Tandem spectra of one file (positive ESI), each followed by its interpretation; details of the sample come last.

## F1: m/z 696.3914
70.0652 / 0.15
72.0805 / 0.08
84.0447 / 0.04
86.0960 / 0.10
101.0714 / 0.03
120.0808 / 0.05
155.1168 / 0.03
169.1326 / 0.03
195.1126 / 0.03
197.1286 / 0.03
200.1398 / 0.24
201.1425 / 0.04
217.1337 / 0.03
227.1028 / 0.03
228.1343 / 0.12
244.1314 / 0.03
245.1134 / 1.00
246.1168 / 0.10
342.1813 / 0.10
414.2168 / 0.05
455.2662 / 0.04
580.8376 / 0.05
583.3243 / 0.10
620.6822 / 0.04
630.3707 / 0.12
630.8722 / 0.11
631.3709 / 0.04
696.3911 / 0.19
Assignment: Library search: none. Formula: undetermined. Small ions: 86.0960 C5H12N+, 72.0805 C4H10N+, 70.0652 C4H8N+. Observed at 431 s.

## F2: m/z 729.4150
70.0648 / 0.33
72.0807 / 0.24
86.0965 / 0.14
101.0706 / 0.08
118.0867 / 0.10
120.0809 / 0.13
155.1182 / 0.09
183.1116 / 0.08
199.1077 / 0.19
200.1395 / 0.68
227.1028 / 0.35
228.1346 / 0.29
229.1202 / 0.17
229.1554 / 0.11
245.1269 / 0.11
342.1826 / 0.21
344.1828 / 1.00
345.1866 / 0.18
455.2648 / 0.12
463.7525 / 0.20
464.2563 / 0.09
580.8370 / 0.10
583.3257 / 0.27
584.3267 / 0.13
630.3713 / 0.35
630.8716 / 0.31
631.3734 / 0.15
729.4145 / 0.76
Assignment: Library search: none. Formula: undetermined. Small ions: 155.1182 C8H15N2O+, 118.0867 C5H12NO2+, 101.0706 C4H9N2O+, 86.0965 C5H12N+, 72.0807 C4H10N+, 70.0648 C4H8N+. Commonly read as 70.0648 (proline immonium), though other structures fit. Observed at 448 s.

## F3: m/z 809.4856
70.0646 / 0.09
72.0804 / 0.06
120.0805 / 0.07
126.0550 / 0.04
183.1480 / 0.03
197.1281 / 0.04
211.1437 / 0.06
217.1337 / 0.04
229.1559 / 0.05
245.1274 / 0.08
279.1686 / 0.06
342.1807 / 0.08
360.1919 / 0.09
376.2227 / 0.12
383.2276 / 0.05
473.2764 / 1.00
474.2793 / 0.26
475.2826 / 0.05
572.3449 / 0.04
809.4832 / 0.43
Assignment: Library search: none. Formula: undetermined. Small ions: 72.0804 C4H10N+, 70.0646 C4H8N+. Observed at 443 s.

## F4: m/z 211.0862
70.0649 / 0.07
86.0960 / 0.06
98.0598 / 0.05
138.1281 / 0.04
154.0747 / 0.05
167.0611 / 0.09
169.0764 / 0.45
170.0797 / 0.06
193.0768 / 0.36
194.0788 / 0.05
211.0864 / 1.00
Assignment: Ion formula probably C13H11N2O+. This spectrum alone may not be enough to confirm it. Observed at 424 s.

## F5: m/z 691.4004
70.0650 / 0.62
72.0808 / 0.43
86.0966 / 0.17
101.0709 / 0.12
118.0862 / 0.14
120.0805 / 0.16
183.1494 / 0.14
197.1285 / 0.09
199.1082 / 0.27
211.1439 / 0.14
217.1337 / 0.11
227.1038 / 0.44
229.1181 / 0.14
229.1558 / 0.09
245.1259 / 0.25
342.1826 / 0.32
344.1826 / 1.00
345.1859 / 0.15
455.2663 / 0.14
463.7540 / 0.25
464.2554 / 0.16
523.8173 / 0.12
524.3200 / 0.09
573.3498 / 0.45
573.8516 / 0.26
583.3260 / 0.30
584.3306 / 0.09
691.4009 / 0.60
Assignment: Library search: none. Formula: undetermined. Small ions: 118.0862 C5H12NO2+, 101.0709 C4H9N2O+, 86.0966 C5H12N+, 72.0808 C4H10N+, 70.0650 C4H8N+. Commonly read as 86.0966 (leucine or isoleucine immonium), 70.0650 (proline immonium), though other structures fit. Observed at 449 s.

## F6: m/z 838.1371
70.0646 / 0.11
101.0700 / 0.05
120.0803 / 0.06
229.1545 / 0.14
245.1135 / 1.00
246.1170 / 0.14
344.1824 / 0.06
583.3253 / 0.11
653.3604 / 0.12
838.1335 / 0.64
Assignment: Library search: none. Formula: undetermined. Small ions: 101.0700 C4H9N2O+, 70.0646 C4H8N+. Observed at 435 s.

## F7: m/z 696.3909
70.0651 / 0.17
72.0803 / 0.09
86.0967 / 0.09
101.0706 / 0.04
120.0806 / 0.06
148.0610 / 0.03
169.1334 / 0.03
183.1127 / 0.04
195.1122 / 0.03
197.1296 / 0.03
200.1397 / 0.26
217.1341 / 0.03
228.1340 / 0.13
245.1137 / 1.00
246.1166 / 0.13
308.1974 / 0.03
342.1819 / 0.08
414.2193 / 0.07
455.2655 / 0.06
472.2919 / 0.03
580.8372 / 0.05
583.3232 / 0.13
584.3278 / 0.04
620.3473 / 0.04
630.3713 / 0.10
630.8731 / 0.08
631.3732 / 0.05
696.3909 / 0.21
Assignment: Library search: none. Formula: undetermined. Small ions: 86.0967 C5H12N+, 72.0803 C4H10N+, 70.0651 C4H8N+. Commonly read as 70.0651 (proline immonium), though other structures fit. Observed at 430 s.

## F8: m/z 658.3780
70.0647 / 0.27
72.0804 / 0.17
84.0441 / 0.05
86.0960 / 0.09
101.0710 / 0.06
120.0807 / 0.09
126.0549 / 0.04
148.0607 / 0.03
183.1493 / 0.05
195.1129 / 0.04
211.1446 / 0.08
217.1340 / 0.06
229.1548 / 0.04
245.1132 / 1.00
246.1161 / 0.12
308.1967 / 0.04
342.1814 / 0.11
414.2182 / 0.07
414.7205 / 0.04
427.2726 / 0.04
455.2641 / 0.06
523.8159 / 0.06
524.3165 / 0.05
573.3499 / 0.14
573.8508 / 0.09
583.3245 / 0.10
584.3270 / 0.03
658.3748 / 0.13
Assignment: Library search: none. Formula: undetermined. Small ions: 101.0710 C4H9N2O+, 86.0960 C5H12N+, 72.0804 C4H10N+, 70.0647 C4H8N+. Commonly read as 70.0647 (proline immonium), though other structures fit. Observed at 432 s.

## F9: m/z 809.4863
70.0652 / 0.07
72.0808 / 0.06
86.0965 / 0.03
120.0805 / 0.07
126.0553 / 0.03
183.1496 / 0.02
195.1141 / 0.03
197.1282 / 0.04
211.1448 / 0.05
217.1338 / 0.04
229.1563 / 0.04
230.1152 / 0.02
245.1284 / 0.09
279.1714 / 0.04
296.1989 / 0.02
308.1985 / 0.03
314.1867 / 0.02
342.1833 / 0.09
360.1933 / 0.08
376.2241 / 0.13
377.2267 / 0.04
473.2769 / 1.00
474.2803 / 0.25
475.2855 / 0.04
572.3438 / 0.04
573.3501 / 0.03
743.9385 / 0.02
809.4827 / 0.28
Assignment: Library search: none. Formula: undetermined. Small ions: 72.0808 C4H10N+, 70.0652 C4H8N+. Observed at 457 s.

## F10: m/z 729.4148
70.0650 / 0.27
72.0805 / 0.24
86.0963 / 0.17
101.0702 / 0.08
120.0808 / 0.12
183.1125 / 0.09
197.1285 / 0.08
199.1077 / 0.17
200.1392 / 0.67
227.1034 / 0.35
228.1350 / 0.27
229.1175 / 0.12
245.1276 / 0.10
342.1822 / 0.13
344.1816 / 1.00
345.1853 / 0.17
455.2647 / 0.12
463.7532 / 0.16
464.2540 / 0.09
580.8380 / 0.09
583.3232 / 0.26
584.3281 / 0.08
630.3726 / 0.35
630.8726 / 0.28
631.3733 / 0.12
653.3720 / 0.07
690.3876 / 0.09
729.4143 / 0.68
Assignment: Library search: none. Formula: undetermined. Small ions: 101.0702 C4H9N2O+, 86.0963 C5H12N+, 72.0805 C4H10N+, 70.0650 C4H8N+. Commonly read as 86.0963 (leucine or isoleucine immonium), 70.0650 (proline immonium), though other structures fit. Observed at 446 s.

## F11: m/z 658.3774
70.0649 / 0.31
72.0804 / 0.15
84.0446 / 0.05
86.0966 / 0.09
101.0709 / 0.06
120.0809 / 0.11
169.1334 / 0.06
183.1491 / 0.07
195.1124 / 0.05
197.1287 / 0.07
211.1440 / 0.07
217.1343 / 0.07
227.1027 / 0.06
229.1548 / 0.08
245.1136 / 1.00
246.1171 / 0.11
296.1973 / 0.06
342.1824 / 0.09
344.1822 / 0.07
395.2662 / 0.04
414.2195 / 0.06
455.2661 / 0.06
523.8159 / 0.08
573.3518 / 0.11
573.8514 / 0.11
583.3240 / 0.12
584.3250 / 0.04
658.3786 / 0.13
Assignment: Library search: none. Formula: undetermined. Small ions: 169.1334 C9H17N2O+, 101.0709 C4H9N2O+, 86.0966 C5H12N+, 84.0446 C4H6NO+, 72.0804 C4H10N+, 70.0649 C4H8N+. Commonly read as 70.0649 (proline immonium), though other structures fit. Observed at 417 s.

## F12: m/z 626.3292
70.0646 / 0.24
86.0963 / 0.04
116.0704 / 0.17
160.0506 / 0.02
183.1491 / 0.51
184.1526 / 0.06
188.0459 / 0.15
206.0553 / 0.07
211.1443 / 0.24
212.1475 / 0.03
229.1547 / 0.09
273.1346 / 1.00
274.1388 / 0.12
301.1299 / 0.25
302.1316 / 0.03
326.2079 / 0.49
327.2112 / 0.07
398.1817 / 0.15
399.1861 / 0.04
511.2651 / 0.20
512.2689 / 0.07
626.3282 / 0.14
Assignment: Ion C31H44N7O7+, likely [M+H]+ of C31H43N7O7; structure open. Confidence 0.81. Observed at 436 s.
Peak assignments: m/z 626.3282 precursor; m/z 511.2651 C26H35N6O5+; m/z 398.1817 C20H24N5O4+; m/z 301.1299 C15H17N4O3+; m/z 273.1346 C14H17N4O2+; m/z 211.1443 C11H19N2O2+; m/z 206.0553 C9H8N3O3+; m/z 188.0459 C9H6N3O2+; m/z 116.0704 C5H10NO2+; m/z 86.0963 C5H12N+; m/z 70.0646 C4H8N+

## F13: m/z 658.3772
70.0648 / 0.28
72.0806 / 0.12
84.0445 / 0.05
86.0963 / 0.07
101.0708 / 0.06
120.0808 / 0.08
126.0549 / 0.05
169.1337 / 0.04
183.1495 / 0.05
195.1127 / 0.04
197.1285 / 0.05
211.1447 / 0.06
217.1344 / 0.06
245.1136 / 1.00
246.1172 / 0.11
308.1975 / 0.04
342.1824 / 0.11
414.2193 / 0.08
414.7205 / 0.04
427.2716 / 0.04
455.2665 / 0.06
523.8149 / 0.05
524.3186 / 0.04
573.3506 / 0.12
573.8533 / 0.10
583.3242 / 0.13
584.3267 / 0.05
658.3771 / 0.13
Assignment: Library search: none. Formula: undetermined. Small ions: 101.0708 C4H9N2O+, 86.0963 C5H12N+, 72.0806 C4H10N+, 70.0648 C4H8N+. Commonly read as 70.0648 (proline immonium), though other structures fit. Observed at 431 s.

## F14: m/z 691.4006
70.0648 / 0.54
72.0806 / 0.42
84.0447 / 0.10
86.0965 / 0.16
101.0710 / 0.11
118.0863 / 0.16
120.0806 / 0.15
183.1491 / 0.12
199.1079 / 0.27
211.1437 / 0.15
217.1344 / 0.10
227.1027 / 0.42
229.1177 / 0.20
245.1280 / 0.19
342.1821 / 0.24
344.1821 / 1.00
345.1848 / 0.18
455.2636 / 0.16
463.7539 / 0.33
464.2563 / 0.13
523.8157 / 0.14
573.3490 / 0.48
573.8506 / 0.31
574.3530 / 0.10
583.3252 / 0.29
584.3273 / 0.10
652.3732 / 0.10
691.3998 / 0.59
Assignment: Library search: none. Formula: undetermined. Small ions: 118.0863 C5H12NO2+, 101.0710 C4H9N2O+, 86.0965 C5H12N+, 84.0447 C4H6NO+, 72.0806 C4H10N+, 70.0648 C4H8N+. Commonly read as 86.0965 (leucine or isoleucine immonium), 70.0648 (proline immonium), though other structures fit. Observed at 446 s.

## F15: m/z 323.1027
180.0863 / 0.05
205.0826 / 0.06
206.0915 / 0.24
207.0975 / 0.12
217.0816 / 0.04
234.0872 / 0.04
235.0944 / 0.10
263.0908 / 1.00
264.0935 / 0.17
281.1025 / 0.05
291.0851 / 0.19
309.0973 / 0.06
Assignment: The ion is C18H15N2O4+. A better scan would help confirm this. Some main peaks are unassigned, so the spectrum may be mixed. Observed at 463 s.

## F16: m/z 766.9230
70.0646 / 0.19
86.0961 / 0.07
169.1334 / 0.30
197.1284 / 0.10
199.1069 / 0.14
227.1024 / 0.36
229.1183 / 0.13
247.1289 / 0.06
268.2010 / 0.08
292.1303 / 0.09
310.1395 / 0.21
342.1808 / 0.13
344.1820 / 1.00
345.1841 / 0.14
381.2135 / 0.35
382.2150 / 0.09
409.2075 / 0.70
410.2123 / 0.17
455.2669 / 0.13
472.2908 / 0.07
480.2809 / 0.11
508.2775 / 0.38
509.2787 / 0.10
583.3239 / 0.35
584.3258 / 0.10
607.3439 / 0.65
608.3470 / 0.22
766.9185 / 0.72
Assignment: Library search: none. Formula: undetermined. Small ions: 169.1334 C9H17N2O+, 86.0961 C5H12N+, 70.0646 C4H8N+. Commonly read as 70.0646 (proline immonium), though other structures fit. Observed at 432 s.

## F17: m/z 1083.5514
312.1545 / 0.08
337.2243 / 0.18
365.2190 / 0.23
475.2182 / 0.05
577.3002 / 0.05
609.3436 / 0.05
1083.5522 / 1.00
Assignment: Ion formula probably C55H75N10O13+. Confidence 0.61. Observed at 460 s.
Peak assignments: m/z 1083.5522 precursor; m/z 312.1545 C14H22N3O5+

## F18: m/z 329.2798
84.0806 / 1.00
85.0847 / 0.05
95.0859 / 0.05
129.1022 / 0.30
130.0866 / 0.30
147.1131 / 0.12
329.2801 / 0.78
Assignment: [M+H]+ of C18H36N2O3; a weak lead is Lauroyl Lysine, CCCCCCCCCCCC(=O)NCCCCC(N)C(=O)O or something close to it. Likely class: Carboxylic acids and derivatives. Confidence 0.64. Observed at 495 s.
Peak assignments: m/z 329.2801 precursor; m/z 147.1131 C6H15N2O2+; m/z 130.0866 C6H12NO2+; m/z 129.1022 C6H13N2O+; m/z 95.0859 C7H11+; m/z 84.0806 C5H10N+
Chance of each structure for C18H36N2O3 [M+H]+: Lauroyl Lysine, CCCCCCCCCCCC(=O)NCCCCC(N)C(=O)O 64%; Lys-C12:0, CCCCCCCCCCCC(=O)NC(CCCCN)C(=O)O 10%; not listed 26%

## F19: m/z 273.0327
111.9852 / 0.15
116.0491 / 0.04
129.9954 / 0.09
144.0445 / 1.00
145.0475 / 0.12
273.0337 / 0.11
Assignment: Likely Indolokine A5, O=C(O)c1csc(C(=O)c2c[nH]c3ccccc23)n1 (C13H8N2O3S, [M+H]+). Likely class: Indoles and derivatives. Confidence 0.74. Observed at 417 s.
Peak assignments: m/z 273.0337 precursor; m/z 144.0445 C9H6NO+; m/z 129.9954 C4H4NO2S+; m/z 116.0491 C8H6N+; m/z 111.9852 C4H2NOS+
Chance of each structure for C13H8N2O3S [M+H]+: Indolokine A5, O=C(O)c1csc(C(=O)c2c[nH]c3ccccc23)n1 74%; 1H-indole-3-carbonyl 1,3-thiazole-4-carboxylate, O=C(OC(=O)c1c[nH]c2ccccc12)c1cscn1 3%; not listed 23%

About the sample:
Sample origin: Burkholderia
MS platform: impact
Time: 48 h
Extract: solid-phase extraction
Strain: Burkholderia cenocepacia K56-2
Medium: LB
Data set: Burkholderia trimethoprim LB
MassIVE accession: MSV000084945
